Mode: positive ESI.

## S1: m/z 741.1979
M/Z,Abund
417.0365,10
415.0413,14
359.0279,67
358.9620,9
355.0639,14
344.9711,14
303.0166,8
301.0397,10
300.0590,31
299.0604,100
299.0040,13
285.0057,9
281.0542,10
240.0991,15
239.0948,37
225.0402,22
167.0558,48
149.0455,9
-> Reads as siloxane background ion. This scan alone may not settle the call. Estimated probability 0.93. Retention time: 13.2 min.

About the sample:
Source given for the study: animalia
Mass spectrometer: maXis
Preparation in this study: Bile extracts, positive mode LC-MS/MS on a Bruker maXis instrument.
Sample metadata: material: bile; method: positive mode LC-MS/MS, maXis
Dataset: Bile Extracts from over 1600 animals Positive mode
